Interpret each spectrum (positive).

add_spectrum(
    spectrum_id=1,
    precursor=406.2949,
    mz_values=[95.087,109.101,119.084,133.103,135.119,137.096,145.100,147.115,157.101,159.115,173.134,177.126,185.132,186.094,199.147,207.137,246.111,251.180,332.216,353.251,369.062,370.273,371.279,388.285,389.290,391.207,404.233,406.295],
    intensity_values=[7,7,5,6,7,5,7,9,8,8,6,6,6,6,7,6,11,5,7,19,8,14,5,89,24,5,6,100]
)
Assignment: Ion formula probably C24H40NO4+. This scan alone may not settle the call. Retention 4.3 min.
Peak assignments: m/z 406.295 C24H40NO4+ (precursor); m/z 388.285 C24H38NO3+ (loss of H2O); m/z 370.273 C24H36NO2+ (loss of 2 H2O); m/z 207.137 C13H19O2+; m/z 199.147 C15H19+; m/z 185.132 C14H17+; m/z 177.126 C12H17O+; m/z 157.101 C12H13+; m/z 145.100 C11H13+; m/z 137.096 C9H13O+; m/z 119.084 C9H11+; m/z 109.101 C8H13+
Structure candidates, most likely first: 3,12-Diketocholanic acid, CC(CCC(=O)O)C1CCC2C3CCC4CC(=O)CCC4(C)C3CC(=O)C12C as [M+NH4]+ 0.08; CC(CCC(=O)O)C1CCC2C3C(O)CC4CC(N)CCC4(C)C3CC(=O)C12C as [M+H]+ 0.04; none of these 0.88

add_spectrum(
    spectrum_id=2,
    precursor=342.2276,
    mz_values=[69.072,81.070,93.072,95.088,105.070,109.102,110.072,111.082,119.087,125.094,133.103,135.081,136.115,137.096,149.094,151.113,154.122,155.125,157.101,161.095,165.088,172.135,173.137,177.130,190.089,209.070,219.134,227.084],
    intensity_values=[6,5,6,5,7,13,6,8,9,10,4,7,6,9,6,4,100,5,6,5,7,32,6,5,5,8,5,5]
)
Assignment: Likely formula C18H31NO5 ([M+H]+, ion C18H32NO5+). This scan alone may not settle the call. Retention 4.3 min.
Peak assignments: m/z 161.095 C11H13O+; m/z 157.101 C12H13+; m/z 154.122 C9H16NO+; m/z 151.113 C10H15O+; m/z 137.096 C9H13O+; m/z 135.081 C9H11O+; m/z 119.087 C9H11+; m/z 105.070 C8H9+; m/z 81.070 C6H9+
Structure candidates for C18H31NO5 [M+H]+, most likely first: O=C(O)CCCCCCCC(=O)NCC1(CC(=O)O)CCCCC1 (in silico) 0.11; none of these 0.89

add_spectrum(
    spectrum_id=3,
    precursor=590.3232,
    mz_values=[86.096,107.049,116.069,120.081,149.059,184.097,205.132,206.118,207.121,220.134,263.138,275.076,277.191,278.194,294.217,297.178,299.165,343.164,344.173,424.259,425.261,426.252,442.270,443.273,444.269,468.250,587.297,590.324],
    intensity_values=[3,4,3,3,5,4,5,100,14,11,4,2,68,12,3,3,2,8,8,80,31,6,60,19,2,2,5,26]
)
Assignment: Ion formula probably C34H44N3O6+. Retention 4.4 min.
Peak assignments: m/z 590.324 C34H44N3O6+ (precursor); m/z 442.270 C25H36N3O4+; m/z 426.252 C28H32N3O+; m/z 424.259 C25H34N3O3+; m/z 343.164 C19H23N2O4+; m/z 277.191 C16H25N2O2+; m/z 263.138 C14H19N2O3+; m/z 220.134 C13H18NO2+; m/z 206.118 C12H16NO2+; m/z 205.132 C12H17N2O+; m/z 149.059 C9H9O2+
Structure candidates for C34H43N3O6 [M+H]+, most likely first: O=C(CCc1ccc(O)cc1)NCCCCN(CCCNC(=O)CCc1ccc(O)cc1)C(=O)CCc1ccc(O)cc1 (in silico) 0.14; none of these 0.86

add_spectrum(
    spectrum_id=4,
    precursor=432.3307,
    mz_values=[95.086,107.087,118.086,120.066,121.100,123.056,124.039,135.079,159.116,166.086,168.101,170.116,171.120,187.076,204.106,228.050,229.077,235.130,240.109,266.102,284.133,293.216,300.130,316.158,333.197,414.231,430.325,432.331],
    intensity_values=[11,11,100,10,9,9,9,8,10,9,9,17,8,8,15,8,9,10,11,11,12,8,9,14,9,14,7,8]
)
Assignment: By mass alone: 120.066 C4H10NO3+, 118.086 C5H12NO2+, 95.086 C7H11+. Formula candidates: C23H46NO6+ (score 0.14, explains 39%). Retention 4.5 min.

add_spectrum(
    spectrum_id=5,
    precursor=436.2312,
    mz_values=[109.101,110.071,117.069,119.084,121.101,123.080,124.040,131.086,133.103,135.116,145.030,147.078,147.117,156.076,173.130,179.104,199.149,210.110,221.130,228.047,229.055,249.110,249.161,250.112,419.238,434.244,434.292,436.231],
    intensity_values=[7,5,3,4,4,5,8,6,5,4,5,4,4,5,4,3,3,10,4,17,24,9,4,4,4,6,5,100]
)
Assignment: By mass alone: 147.117 C11H15+, 131.086 C10H11+, 121.101 C9H13+, 110.071 C5H8N3+, 109.101 C8H13+. Possible markers: 110.071 (histidine immonium). Retention 4.6 min.

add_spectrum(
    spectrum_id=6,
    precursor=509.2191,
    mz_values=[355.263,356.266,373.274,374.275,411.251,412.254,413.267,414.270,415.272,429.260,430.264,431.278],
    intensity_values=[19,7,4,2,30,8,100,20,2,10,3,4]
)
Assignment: Ion formula probably C24H38NaO8S+. Class: Steroids and steroid derivatives. Retention 4.6 min.
Peak assignments: m/z 429.260 C24H38NaO5+ (loss of SO3); m/z 413.267 C24H38NaO4+ (loss of O4S); m/z 411.251 C24H36NaO4+ (loss of H2O4S)
Structure candidates for C24H38O8S [M+Na]+, most likely first: CC(CCC(=O)O)C1CCC2C3C(OS(=O)(=O)O)CC4CC(=O)CCC4(C)C3CC(O)C12C 0.35; none of these 0.65

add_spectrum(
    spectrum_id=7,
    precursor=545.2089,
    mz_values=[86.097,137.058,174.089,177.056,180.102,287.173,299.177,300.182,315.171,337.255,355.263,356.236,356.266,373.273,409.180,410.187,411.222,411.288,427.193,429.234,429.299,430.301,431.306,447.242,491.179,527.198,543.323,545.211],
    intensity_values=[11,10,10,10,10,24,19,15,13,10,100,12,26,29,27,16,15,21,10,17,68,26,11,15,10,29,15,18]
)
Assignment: Mass differences fit H2O to 527.198. By mass alone: 86.097 C5H12N+. Retention 4.7 min.

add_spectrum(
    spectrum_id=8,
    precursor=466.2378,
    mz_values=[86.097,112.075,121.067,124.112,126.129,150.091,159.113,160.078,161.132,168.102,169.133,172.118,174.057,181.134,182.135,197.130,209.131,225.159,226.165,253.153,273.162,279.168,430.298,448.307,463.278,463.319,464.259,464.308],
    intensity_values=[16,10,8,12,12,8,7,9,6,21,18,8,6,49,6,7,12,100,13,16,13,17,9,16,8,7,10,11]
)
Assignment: Likely formula C23H35N3O5S ([M+H]+, ion C23H36N3O5S+). Retention 4.8 min.
Peak assignments: m/z 279.168 C15H23N2O3+; m/z 253.153 C13H21N2O3+; m/z 225.159 C12H21N2O2+; m/z 181.134 C10H17N2O+; m/z 174.057 C7H12NO2S+; m/z 169.133 C9H17N2O+; m/z 168.102 C9H14NO2+; m/z 161.132 C12H17+; m/z 160.078 C7H14NOS+; m/z 159.113 C7H15N2O2+; m/z 150.091 C9H12NO+; m/z 124.112 C8H14N+; m/z 121.067 C5H13OS+; m/z 112.075 C6H10NO+; m/z 86.097 C5H12N+

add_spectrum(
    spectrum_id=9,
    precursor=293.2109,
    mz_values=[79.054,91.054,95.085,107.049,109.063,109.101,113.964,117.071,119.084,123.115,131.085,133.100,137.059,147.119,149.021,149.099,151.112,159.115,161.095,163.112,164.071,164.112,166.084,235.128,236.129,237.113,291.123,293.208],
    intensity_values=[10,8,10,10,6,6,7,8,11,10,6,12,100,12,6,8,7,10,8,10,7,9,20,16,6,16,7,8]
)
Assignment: Likely formula C18H28O3 ([M+H]+, ion C18H29O3+). Retention 5.1 min.
Peak assignments: m/z 293.208 C18H29O3+ (precursor); m/z 163.112 C11H15O+; m/z 161.095 C11H13O+; m/z 151.112 C10H15O+; m/z 137.059 C8H9O2+; m/z 133.100 C10H13+; m/z 131.085 C10H11+; m/z 109.101 C8H13+; m/z 107.049 C7H7O+; m/z 95.085 C7H11+; m/z 91.054 C7H7+; m/z 79.054 C6H7+

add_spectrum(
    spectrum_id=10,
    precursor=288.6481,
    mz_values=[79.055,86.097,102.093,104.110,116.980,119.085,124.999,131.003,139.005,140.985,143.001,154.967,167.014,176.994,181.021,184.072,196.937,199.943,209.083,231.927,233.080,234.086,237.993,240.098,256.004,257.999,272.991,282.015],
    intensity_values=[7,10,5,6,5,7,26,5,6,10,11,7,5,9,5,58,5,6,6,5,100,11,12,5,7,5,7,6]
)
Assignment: By mass alone: 86.097 C5H12N+, 79.055 C6H7+. Retention 6.4 min.

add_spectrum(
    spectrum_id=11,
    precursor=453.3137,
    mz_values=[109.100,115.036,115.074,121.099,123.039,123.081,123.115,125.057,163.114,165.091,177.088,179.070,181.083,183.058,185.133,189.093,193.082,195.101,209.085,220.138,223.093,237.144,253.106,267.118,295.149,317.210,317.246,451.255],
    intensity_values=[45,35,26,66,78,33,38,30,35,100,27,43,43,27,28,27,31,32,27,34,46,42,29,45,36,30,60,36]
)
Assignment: By mass alone: 123.081 C8H11O+. Retention 6.9 min.

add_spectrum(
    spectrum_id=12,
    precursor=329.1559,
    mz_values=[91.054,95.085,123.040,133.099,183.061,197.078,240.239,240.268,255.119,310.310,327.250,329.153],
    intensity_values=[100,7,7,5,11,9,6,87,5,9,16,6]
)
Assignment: By mass alone: 95.085 C7H11+, 91.054 C7H7+. Possible markers: 91.054 (benzyl or tropylium). Retention 7.0 min.

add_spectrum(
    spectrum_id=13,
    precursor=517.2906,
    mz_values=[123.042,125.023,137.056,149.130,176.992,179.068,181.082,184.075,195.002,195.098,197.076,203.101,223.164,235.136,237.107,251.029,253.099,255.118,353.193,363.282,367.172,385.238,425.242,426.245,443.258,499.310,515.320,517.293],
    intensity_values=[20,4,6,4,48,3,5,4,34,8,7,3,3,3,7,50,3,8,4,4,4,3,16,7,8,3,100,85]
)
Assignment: Ion formula probably C24H47NaO8P+. Class: Glycerophospholipids. Retention 7.1 min.
Peak assignments: m/z 517.293 C24H47NaO8P+ (precursor); m/z 251.029 C6H13NaO7P+; m/z 195.098 C9H16NaO3+; m/z 195.002 C3H9NaO6P+; m/z 181.082 C8H14NaO3+; m/z 176.992 C3H7NaO5P+; m/z 137.056 C6H10NaO2+; m/z 125.023 C6H5O3+; m/z 123.042 C5H8NaO2+

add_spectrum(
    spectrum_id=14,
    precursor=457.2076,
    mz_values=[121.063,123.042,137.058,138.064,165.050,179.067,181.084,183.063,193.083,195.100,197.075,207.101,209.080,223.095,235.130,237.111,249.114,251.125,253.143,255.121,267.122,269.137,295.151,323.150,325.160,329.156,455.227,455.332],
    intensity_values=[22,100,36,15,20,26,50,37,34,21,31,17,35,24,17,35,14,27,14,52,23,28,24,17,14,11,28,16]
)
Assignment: Formula candidates: C23H29N4O6+ (score 0.12, explains 95%). Retention 11.9 min.

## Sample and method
Species: Mus musculus
MS platform: maXis
Preparation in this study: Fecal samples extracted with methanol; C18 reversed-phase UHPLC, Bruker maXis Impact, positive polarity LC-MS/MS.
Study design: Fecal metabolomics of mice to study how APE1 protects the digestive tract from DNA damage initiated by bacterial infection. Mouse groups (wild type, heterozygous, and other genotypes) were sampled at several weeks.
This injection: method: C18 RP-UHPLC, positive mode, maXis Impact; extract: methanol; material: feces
Study: SEED Mouse Fecal
MassIVE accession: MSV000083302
